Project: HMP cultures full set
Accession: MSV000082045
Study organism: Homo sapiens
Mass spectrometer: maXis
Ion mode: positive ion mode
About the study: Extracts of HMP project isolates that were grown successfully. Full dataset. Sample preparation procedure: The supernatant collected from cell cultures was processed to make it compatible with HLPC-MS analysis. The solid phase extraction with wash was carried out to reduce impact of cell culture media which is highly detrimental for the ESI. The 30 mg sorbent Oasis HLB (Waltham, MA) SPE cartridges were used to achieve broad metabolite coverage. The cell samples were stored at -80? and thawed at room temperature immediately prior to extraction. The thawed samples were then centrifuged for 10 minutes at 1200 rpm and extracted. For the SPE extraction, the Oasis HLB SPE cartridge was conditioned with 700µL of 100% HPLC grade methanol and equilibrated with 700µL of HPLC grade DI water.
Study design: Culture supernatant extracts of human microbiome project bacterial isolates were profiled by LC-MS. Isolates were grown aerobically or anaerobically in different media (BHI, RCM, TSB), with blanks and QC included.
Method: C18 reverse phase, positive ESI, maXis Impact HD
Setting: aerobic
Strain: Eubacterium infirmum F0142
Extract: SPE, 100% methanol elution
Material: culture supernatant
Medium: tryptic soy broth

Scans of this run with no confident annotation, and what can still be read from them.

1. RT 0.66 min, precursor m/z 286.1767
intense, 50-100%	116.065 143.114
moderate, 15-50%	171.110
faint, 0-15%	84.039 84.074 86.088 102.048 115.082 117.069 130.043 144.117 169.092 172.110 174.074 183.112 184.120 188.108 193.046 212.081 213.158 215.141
Ion C13H24N3O4+, likely [M+H]+ of C13H23N3O4; structure open. Much of the strong signal is not assigned to this ion.

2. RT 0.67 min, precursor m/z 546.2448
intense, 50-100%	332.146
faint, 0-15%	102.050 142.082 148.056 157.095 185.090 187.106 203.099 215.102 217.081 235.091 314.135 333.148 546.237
Ion C22H36N5O11+, likely [M+H]+ of C22H35N5O11; structure open. Class: Polypeptides. A better scan would help confirm this. Confidence 0.81.
Peak formulas, by exact mass: 546.237: C22H36N5O11+ (precursor) | 314.135: C13H20N3O6+ | 235.091: C8H15N2O6+
Candidates for C22H35N5O11 [M+H]+, with the chance of each: CC(C)C(NC(=O)C(N)CC(=O)O)C(=O)N1CCCC1C(=O)NC(CO)C(=O)NC(CCC(=O)O)C(=O)O (in silico) (0.17) | not listed (0.83)

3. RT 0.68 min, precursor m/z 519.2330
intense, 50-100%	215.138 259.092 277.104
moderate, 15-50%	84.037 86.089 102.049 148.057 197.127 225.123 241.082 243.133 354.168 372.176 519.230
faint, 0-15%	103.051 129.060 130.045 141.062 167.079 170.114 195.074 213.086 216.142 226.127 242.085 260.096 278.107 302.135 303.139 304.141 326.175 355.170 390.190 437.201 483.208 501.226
Ion formula probably C21H35N4O11+. A better scan would help confirm this. Confidence 0.61.
Peak formulas, by exact mass: 519.230: C21H35N4O11+ (precursor) | 372.176: C16H26N3O7+ (C5H9NO4 lost) | 326.175: C20H24NO3+ (CH11N3O8 lost) | 303.139: C9H23N2O9+ | 302.135: C12H20N3O6+ | 277.104: C10H17N2O7+ | 259.092: C10H15N2O6+ | 243.133: C11H19N2O4+ | 241.082: C10H13N2O5+ | 225.123: C11H17N2O3+ | 215.138: C10H19N2O3+ | 197.127: C10H17N2O2+

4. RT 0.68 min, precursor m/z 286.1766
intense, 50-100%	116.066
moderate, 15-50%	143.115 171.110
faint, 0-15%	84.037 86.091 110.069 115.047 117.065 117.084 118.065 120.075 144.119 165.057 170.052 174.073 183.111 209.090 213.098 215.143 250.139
Composition C13H24N3O4+; not identified further. A better scan would help confirm this. Much of the strong signal is not assigned to this ion.

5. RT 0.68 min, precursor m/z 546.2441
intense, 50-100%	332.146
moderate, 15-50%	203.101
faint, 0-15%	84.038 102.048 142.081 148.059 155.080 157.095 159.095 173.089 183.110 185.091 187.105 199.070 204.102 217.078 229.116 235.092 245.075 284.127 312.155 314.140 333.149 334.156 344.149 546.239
Ion formula probably C22H36N5O11+. A better scan would help confirm this. Confidence 0.67.
Peak formulas, by exact mass: 546.239: C22H36N5O11+ (precursor) | 284.127: C17H18NO3+ | 235.092: C8H15N2O6+ | 185.091: C8H13N2O3+

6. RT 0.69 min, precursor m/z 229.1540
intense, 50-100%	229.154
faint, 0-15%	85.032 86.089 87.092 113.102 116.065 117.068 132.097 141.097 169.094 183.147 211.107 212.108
Ion formula probably C11H21N2O3+. A better scan would help confirm this.

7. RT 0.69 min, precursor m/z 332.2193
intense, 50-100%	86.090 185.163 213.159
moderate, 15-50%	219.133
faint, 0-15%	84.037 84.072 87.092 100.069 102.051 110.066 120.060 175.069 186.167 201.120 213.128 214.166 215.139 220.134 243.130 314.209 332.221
Ion C15H30N3O5+, likely [M+H]+ of C15H29N3O5; structure open. Confidence 0.86.
Peak formulas, by exact mass: 332.221: C15H30N3O5+ (precursor) | 219.133: C9H19N2O4+ (C6H11NO lost) | 213.159: C11H21N2O2+ (C4H9NO3 lost) | 185.163: C10H21N2O+ (C5H9NO4 lost)
Candidates for C15H29N3O5 [M+H]+, with the chance of each: Leu-Val-Thr, CC(C)CC(N)C(=O)NC(C(=O)NC(C(=O)O)C(C)O)C(C)C (0.15) | Ile-Val-Thr, CCC(C)C(N)C(=O)NC(C(=O)NC(C(=O)O)C(C)O)C(C)C (0.08) | not listed (0.77)

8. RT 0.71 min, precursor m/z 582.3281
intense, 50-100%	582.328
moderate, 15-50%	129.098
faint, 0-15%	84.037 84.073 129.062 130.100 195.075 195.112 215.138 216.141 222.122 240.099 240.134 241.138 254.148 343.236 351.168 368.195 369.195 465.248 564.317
Ion C26H44N7O8+, likely [M+H]+ of C26H43N7O8; structure open.

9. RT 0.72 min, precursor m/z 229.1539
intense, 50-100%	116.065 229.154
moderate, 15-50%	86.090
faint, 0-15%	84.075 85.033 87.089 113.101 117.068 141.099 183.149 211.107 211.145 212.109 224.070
Ion formula probably C11H21N2O3+. A better scan would help confirm this. Much of the strong signal is not assigned to this ion.

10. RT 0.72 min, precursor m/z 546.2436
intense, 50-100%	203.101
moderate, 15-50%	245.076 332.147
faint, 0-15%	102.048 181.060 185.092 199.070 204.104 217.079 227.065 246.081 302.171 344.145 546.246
Ion C22H36N5O11+, likely [M+H]+ of C22H35N5O11; structure open. A better scan would help confirm this. Confidence 0.79.
Peak formulas, by exact mass: 344.145: C14H22N3O7+ | 302.171: C13H24N3O5+ | 245.076: C9H13N2O6+ | 203.101: C8H15N2O4+ | 199.070: C8H11N2O4+
Candidates for C22H35N5O11 [M+H]+, with the chance of each: CC(C)C(NC(=O)C(CC(=O)O)NC(=O)C(N)CCC(=O)O)C(=O)N1CCCC1C(=O)NC(CO)C(=O)O (in silico) (0.07) | CC(C)C(NC(=O)C(CCC(=O)O)NC(=O)C(N)CC(=O)O)C(=O)N1CCCC1C(=O)NC(CO)C(=O)O (in silico) (0.05) | not listed (0.88)

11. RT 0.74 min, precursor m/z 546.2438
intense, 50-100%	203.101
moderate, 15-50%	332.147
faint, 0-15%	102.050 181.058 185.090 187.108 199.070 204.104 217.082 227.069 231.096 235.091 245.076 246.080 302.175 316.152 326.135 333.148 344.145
Ion C22H36N5O11+, likely [M+H]+ of C22H35N5O11; structure open. A better scan would help confirm this. Confidence 0.80.
Peak formulas, by exact mass: 344.145: C14H22N3O7+ | 245.076: C9H13N2O6+ | 227.069: C14H11O3+ | 217.082: C8H13N2O5+ | 199.070: C8H11N2O4+
Candidates for C22H35N5O11 [M+H]+, with the chance of each: CC(C)C(NC(=O)C(CC(=O)O)NC(=O)C(N)CCC(=O)O)C(=O)N1CCCC1C(=O)NC(CO)C(=O)O (in silico) (0.07) | CC(C)C(NC(=O)C(CCC(=O)O)NC(=O)C(N)CC(=O)O)C(=O)N1CCCC1C(=O)NC(CO)C(=O)O (in silico) (0.05) | not listed (0.88)

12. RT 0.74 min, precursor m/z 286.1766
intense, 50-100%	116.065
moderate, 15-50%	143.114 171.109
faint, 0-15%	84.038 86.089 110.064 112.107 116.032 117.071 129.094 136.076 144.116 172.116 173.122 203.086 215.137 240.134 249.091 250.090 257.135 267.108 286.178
Ion C13H24N3O4+, likely [M+H]+ of C13H23N3O4; structure open. Much of the strong signal is not assigned to this ion.

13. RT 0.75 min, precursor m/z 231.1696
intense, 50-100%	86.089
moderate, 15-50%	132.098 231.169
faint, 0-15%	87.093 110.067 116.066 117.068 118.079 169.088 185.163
Composition C11H23N2O3+; not identified further. A better scan would help confirm this. Much of the strong signal is not assigned to this ion.

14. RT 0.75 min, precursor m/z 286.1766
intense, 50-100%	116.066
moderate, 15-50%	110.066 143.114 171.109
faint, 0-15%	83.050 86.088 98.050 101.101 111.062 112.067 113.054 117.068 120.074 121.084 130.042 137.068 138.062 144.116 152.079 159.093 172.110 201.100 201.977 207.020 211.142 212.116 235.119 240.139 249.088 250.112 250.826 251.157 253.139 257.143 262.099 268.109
Composition C13H24N3O4+; not identified further. A better scan would help confirm this. Much of the strong signal is not assigned to this ion.

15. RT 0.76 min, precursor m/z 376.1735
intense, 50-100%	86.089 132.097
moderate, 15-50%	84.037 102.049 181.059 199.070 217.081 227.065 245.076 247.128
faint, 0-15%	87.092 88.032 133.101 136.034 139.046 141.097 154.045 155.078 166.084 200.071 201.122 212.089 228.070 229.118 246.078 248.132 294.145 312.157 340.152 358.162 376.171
Ion C15H26N3O8+, likely [M+H]+ of C15H25N3O8; structure open. A better scan would help confirm this. Confidence 0.78.
Peak formulas, by exact mass: 376.171: C15H26N3O8+ (precursor) | 358.162: C15H24N3O7+ (H2O lost) | 312.157: C14H22N3O5+ (CH2O2 + H2O lost) | 294.145: C14H20N3O4+ (CH6O4 lost) | 247.128: C10H19N2O5+ (C5H7NO3 lost) | 245.076: C9H13N2O6+ (C6H13NO2 lost) | 227.065: C9H11N2O5+ (C6H15NO3 lost) | 217.081: C8H13N2O5+ (C7H13NO3 lost) | 201.122: C9H17N2O3+ (C6H9NO5 lost) | 199.070: C8H11N2O4+ (C7H15NO4 lost)
